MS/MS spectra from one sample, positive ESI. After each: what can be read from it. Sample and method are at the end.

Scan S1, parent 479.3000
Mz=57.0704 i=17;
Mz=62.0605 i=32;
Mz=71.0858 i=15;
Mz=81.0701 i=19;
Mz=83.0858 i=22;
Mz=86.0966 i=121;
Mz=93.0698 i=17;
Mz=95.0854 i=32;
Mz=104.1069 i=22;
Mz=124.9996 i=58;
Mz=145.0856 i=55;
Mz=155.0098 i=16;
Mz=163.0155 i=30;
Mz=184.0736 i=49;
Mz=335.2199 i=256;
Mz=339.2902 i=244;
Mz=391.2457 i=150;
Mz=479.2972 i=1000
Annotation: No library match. No formula scored well. By mass alone: 104.1069 C5H14NO+, 95.0854 C7H11+, 93.0698 C7H9+, 86.0966 C5H12N+, 83.0858 C6H11+, 81.0701 C6H9+, 71.0858 C5H11+, 62.0605 C2H8NO+, 57.0704 C4H9+. Eluted at 388 s.

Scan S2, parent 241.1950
Mz=57.0704 i=65 label=C4H9+;
Mz=129.0702 i=156 label=C10H9+;
Mz=131.0858 i=50 label=C10H11+;
Mz=143.0861 i=90 label=C11H11+ (loss of C7H14);
Mz=157.1018 i=151 label=C12H13+ (loss of C6H12);
Mz=171.1174 i=249 label=C13H15+ (loss of C5H10);
Mz=173.1326 i=288 label=C13H17+ (loss of C5H8);
Mz=185.1332 i=241 label=C14H17+ (loss of C4H8);
Mz=190.8734 i=49;
Mz=199.1487 i=198 label=C15H19+ (loss of C3H6);
Mz=207.8880 i=47;
Mz=208.8841 i=496;
Mz=217.9251 i=50;
Mz=224.8782 i=47;
Mz=226.8939 i=159;
Mz=231.9001 i=406;
Mz=236.8790 i=352;
Mz=241.1958 i=1000 label=C18H25+ precursor
Annotation: Composition C18H25+; not identified further. Eluted at 391 s.

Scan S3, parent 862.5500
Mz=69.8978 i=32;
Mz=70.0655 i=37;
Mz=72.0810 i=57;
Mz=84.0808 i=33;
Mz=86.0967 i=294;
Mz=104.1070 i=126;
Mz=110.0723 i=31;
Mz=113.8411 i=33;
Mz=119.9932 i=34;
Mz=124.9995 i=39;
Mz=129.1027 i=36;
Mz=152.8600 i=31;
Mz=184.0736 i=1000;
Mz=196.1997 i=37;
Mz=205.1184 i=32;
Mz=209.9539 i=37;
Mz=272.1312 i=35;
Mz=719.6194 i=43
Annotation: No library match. No formula scored well. By mass alone: 104.1070 C5H14NO+, 86.0967 C5H12N+, 72.0810 C4H10N+. Eluted at 406 s.

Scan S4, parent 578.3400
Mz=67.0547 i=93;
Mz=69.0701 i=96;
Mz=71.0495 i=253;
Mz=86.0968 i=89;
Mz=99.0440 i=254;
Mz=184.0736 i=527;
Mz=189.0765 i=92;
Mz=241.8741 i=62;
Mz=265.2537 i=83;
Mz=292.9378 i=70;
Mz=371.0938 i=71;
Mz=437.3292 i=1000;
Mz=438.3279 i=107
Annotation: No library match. No formula scored well. By mass alone: 99.0440 C5H7O2+, 86.0968 C5H12N+, 71.0495 C4H7O+, 69.0701 C5H9+, 67.0547 C5H7+. Eluted at 399 s.

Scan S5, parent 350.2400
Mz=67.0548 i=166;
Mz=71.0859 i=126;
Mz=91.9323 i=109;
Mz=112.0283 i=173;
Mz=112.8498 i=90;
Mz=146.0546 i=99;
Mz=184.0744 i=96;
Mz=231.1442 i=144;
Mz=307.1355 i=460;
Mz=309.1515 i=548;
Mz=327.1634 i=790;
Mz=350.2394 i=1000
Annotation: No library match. No formula scored well. By mass alone: 71.0859 C5H11+, 67.0548 C5H7+. Eluted at 451 s.

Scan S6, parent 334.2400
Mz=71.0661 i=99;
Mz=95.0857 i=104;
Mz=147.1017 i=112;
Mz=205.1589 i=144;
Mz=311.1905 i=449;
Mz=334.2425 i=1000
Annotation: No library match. No formula scored well. By mass alone: 147.1017 C7H15O3+, 95.0857 C7H11+. Eluted at 457 s.

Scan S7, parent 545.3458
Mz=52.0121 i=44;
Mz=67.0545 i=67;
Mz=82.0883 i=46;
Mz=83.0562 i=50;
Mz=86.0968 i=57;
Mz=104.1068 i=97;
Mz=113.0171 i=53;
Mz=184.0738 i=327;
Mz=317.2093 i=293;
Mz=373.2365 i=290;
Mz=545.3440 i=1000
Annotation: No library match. No formula scored well. By mass alone: 104.1068 C5H14NO+, 86.0968 C5H12N+, 67.0545 C5H7+. Often a marker: 104.1068 (choline); isomers are possible. Eluted at 438 s.

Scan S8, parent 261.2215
Mz=67.0548 i=239 label=C5H7+;
Mz=79.0545 i=303 label=C6H7+;
Mz=81.0701 i=372 label=C6H9+;
Mz=93.0701 i=507 label=C7H9+;
Mz=95.0856 i=353 label=C7H11+;
Mz=107.0857 i=348 label=C8H11+;
Mz=109.1015 i=135 label=C8H13+;
Mz=119.0859 i=129 label=C9H11+;
Mz=121.1014 i=425 label=C9H13+;
Mz=131.0855 i=183 label=C10H11+;
Mz=135.1169 i=294 label=C10H15+;
Mz=145.1015 i=140 label=C11H13+;
Mz=149.1328 i=374 label=C11H17+;
Mz=159.1173 i=129 label=C12H15+;
Mz=163.1484 i=214 label=C12H19+ (loss of C6H10O);
Mz=173.1330 i=145 label=C13H17+ (loss of C5H12O);
Mz=243.2112 i=430 label=C18H27+ (loss of H2O);
Mz=261.2220 i=1000 label=C18H29O+ precursor
Annotation: A weak lead: FA 18:3, C18H30O2, [M+H-H2O]+. Eluted at 333 s.

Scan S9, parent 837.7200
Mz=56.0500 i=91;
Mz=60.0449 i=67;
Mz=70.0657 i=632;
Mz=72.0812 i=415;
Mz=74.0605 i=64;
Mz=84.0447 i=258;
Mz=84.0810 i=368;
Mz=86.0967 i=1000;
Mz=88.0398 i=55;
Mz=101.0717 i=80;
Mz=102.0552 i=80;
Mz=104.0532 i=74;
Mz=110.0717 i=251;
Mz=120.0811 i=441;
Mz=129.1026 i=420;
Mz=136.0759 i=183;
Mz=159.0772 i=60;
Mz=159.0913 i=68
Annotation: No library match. No formula scored well. By mass alone: 159.0772 C6H11N2O3+, 136.0759 C8H10NO+, 129.1026 C6H13N2O+, 120.0811 C8H10N+, 110.0717 C5H8N3+, 102.0552 C4H8NO2+, 101.0717 C4H9N2O+, 88.0398 C3H6NO2+, 86.0967 C5H12N+, 84.0810 C5H10N+, 84.0447 C4H6NO+, 74.0605 C3H8NO+, 72.0812 C4H10N+, 70.0657 C4H8N+, 60.0449 C2H6NO+, 56.0500 C3H6N+. Often a marker: 136.0759 (tyrosine immonium), 120.0811 (phenylalanine immonium), 110.0717 (histidine immonium); isomers are possible. Eluted at 328 s.

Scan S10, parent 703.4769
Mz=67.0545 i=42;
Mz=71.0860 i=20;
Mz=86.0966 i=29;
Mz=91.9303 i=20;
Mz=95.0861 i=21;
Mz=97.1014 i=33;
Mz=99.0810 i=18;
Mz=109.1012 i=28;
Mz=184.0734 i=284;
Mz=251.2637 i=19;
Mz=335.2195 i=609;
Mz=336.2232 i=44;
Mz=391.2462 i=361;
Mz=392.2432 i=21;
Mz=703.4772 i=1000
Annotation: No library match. No formula scored well. By mass alone: 97.1014 C7H13+, 67.0545 C5H7+. Eluted at 457 s.

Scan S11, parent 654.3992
Mz=86.0966 i=238 label=C5H12N+;
Mz=104.1071 i=346 label=C5H14NO+;
Mz=104.9020 i=32;
Mz=184.0738 i=1000 label=C5H15NO4P+;
Mz=410.7020 i=31;
Mz=445.2934 i=44 label=C20H46O8P+
Annotation: Tentative composition C31H61NO11P+. Another ion of the same compound would help confirm this. Eluted at 368 s.

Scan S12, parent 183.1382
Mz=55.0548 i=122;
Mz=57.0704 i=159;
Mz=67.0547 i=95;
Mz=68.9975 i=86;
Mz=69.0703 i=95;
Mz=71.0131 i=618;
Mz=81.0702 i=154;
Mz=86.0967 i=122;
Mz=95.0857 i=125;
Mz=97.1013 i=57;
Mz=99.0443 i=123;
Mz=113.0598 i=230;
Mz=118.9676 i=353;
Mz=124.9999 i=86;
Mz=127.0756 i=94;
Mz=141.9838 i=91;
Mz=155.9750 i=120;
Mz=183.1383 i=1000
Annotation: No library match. No formula scored well. Neutral losses: C4H8 to 127.0756. By mass alone: 127.0756 C7H11O2+, 113.0598 C6H9O2+, 99.0443 C5H7O2+, 97.1013 C7H13+, 95.0857 C7H11+, 81.0702 C6H9+, 71.0131 C3H3O2+, 69.0703 C5H9+, 67.0547 C5H7+, 57.0704 C4H9+, 55.0548 C4H7+. Eluted at 404 s.

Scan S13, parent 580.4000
Mz=81.0701 i=32;
Mz=86.0969 i=121 label=C5H12N+;
Mz=124.9998 i=56 label=C2H6O4P+;
Mz=184.0736 i=1000 label=C5H15NO4P+;
Mz=227.9368 i=91;
Mz=283.9623 i=37;
Mz=439.3004 i=117
Annotation: Likely the lipid PC 21:0 (C29H58NO8P, [M+H]+). Eluted at 403 s.

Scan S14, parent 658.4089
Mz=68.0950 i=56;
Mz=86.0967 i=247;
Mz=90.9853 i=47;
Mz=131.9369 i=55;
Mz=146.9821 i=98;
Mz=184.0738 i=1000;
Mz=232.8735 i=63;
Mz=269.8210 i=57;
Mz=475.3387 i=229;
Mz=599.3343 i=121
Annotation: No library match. No formula scored well. Neutral losses: C3H9N to 599.3343. By mass alone: 86.0967 C5H12N+. Eluted at 420 s.

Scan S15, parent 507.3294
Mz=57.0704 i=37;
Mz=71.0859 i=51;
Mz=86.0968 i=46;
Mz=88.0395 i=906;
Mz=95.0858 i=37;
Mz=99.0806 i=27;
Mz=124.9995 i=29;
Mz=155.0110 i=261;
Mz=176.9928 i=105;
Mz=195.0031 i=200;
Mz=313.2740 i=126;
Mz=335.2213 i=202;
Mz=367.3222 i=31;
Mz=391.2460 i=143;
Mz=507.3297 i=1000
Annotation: Tentative composition C27H48NaO7+. Another ion of the same compound would help confirm this. Eluted at 414 s.

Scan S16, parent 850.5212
Mz=51.0469 i=55;
Mz=51.0629 i=57;
Mz=56.0799 i=58;
Mz=70.0655 i=66 label=C4H8N+;
Mz=72.0812 i=64 label=C4H10N+;
Mz=81.0699 i=75 label=C6H9+;
Mz=84.0811 i=77 label=C5H10N+;
Mz=86.0966 i=425 label=C5H12N+;
Mz=104.1069 i=107 label=C5H14NO+;
Mz=146.9808 i=73;
Mz=184.0738 i=1000;
Mz=238.7442 i=69;
Mz=675.4337 i=83
Annotation: Tentative composition C44H78NNaO11P+. Eluted at 409 s.

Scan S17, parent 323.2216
Mz=71.0859 i=92 label=C5H11+;
Mz=79.0545 i=67 label=C6H7+;
Mz=81.0703 i=75 label=C6H9+;
Mz=95.0856 i=67 label=C7H11+;
Mz=99.0807 i=145 label=C6H11O+;
Mz=107.0858 i=98 label=C8H11+;
Mz=111.0808 i=76 label=C7H11O+;
Mz=137.0958 i=80 label=C9H13O+;
Mz=149.0966 i=73 label=C10H13O+;
Mz=153.0916 i=84 label=C9H13O2+;
Mz=163.1118 i=69 label=C11H15O+;
Mz=165.0907 i=73 label=C10H13O2+;
Mz=179.1076 i=85 label=C11H15O2+;
Mz=245.1896 i=169 label=C17H25O+ (loss of C2H6O3);
Mz=263.2003 i=79 label=C17H27O2+ (loss of C2H4O2);
Mz=273.1858 i=90 label=C18H25O2+ (loss of CH6O2);
Mz=291.1954 i=1000 label=C18H27O3+ (loss of CH4O);
Mz=323.2232 i=300 label=C19H31O4+ precursor
Annotation: Ion C19H31O4+, likely [M+H]+ of C19H30O4; structure open. Eluted at 354 s.

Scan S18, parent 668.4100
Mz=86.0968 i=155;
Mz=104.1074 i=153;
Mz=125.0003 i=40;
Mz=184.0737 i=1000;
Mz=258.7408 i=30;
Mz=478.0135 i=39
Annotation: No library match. No formula scored well. By mass alone: 104.1074 C5H14NO+, 86.0968 C5H12N+. Often a marker: 104.1074 (choline); isomers are possible. Eluted at 368 s.

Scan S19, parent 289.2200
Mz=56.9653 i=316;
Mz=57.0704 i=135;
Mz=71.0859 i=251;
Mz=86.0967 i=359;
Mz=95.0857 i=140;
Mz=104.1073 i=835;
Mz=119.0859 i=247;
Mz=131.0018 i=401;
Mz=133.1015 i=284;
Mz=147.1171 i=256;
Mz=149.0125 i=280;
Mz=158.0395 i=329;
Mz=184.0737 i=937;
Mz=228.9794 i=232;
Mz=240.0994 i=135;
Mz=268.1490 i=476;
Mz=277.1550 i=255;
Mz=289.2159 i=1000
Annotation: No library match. No formula scored well. By mass alone: 104.1073 C5H14NO+, 86.0967 C5H12N+, 71.0859 C5H11+, 57.0704 C4H9+. Often a marker: 104.1073 (choline); isomers are possible. Eluted at 373 s.

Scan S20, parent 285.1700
Mz=67.0546 i=148 label=C5H7+;
Mz=81.0338 i=808 label=C5H5O+;
Mz=81.0703 i=179 label=C6H9+;
Mz=83.0858 i=362 label=C6H11+;
Mz=85.0287 i=610 label=C4H5O2+;
Mz=91.0546 i=155 label=C7H7+;
Mz=95.0495 i=432 label=C6H7O+;
Mz=111.0808 i=144 label=C7H11O+;
Mz=119.0856 i=187 label=C9H11+;
Mz=131.0854 i=304 label=C10H11+;
Mz=133.1017 i=159 label=C10H13+;
Mz=147.1170 i=143 label=C11H15+;
Mz=157.1020 i=335 label=C12H13+;
Mz=175.1122 i=406 label=C12H15O+;
Mz=193.1226 i=1000 label=C12H17O2+ (loss of C3H8O3);
Mz=211.1332 i=631 label=C12H19O3+ (loss of C3H6O2);
Mz=233.9011 i=188;
Mz=285.1709 i=507 label=C15H25O5+ precursor
Annotation: Ion C15H25O5+, likely [M+H]+ of C15H24O5; structure open. Eluted at 336 s.
Possible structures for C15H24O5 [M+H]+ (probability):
  O=C(CCCCCCCc1ccco1)OCC(O)CO (in silico), p=11%
  CCC=CCC1C(=O)CCC1CC(=O)OCC(O)CO, p=10%
  not listed, p=79%

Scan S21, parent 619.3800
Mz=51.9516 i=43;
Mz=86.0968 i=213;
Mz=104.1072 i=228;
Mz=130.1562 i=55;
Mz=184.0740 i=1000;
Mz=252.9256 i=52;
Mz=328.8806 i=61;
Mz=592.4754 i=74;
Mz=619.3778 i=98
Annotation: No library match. No formula scored well. By mass alone: 104.1072 C5H14NO+, 86.0968 C5H12N+. Often a marker: 104.1072 (choline); isomers are possible. Eluted at 376 s.

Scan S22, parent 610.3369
Mz=57.0705 i=114 label=C4H9+;
Mz=71.0856 i=137 label=C5H11+;
Mz=74.0931 i=69;
Mz=85.0287 i=492 label=C4H5O2+;
Mz=85.1015 i=114 label=C6H13+;
Mz=86.0968 i=121 label=C5H12N+;
Mz=99.9427 i=75;
Mz=170.8225 i=82;
Mz=184.0741 i=1000 label=C5H15NO4P+;
Mz=185.0770 i=140;
Mz=322.8451 i=80;
Mz=425.3295 i=525
Annotation: A weak lead: PS 22:1;O, C28H52NO11P, [M+H]+. Eluted at 424 s.

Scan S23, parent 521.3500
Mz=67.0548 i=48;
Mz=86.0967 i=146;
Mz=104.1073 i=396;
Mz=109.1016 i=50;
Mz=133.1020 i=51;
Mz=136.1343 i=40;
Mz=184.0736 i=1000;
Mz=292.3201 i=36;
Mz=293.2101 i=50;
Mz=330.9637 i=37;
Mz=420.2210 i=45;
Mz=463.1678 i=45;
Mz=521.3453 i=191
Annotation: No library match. No formula scored well. By mass alone: 133.1020 C10H13+, 104.1073 C5H14NO+, 86.0967 C5H12N+. Often a marker: 104.1073 (choline); isomers are possible. Eluted at 412 s.

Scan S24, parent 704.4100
Mz=62.0489 i=45;
Mz=70.0656 i=224 label=C4H8N+;
Mz=72.0810 i=48 label=C4H10N+;
Mz=84.0809 i=119 label=C5H10N+;
Mz=86.0965 i=374 label=C5H12N+;
Mz=184.0739 i=1000 label=C5H15NO4P+;
Mz=271.9569 i=51;
Mz=273.1880 i=57;
Mz=317.2671 i=56;
Mz=384.3980 i=53;
Mz=521.3467 i=204 label=C30H49O7+;
Mz=620.6171 i=74;
Mz=632.5092 i=63;
Mz=645.3432 i=74 label=C32H54O11P+ (loss of C3H9N)
Annotation: Tentative composition C35H63NO11P+. Eluted at 388 s.

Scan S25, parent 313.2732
Mz=57.0340 i=209 label=C3H5O+;
Mz=57.0705 i=585 label=C4H9+;
Mz=67.0548 i=58 label=C5H7+;
Mz=69.0704 i=72 label=C5H9+;
Mz=71.0497 i=84 label=C4H7O+;
Mz=71.0860 i=550 label=C5H11+;
Mz=81.0701 i=166 label=C6H9+;
Mz=83.0859 i=234 label=C6H11+;
Mz=85.1015 i=286 label=C6H13+;
Mz=86.0967 i=52;
Mz=95.0857 i=297 label=C7H11+;
Mz=97.1013 i=56 label=C7H13+;
Mz=99.0445 i=87 label=C5H7O2+;
Mz=109.1015 i=158 label=C8H13+;
Mz=173.0808 i=328;
Mz=239.2368 i=50 label=C16H31O+ (loss of C3H6O2);
Mz=294.2143 i=64;
Mz=313.2738 i=1000 label=C19H37O3+ precursor
Annotation: Likely the lipid MG 16:0 (C19H38O4, [M+H-H2O]+). Eluted at 359 s.

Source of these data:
Organism: Mus musculus
MS platform: Q Exactive
Study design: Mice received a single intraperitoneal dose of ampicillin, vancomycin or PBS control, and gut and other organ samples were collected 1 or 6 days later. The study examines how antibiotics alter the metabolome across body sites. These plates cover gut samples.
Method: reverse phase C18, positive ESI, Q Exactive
Extract: methanol-water (1:1)
Project: ABX 3D Mouse Plates 1-16
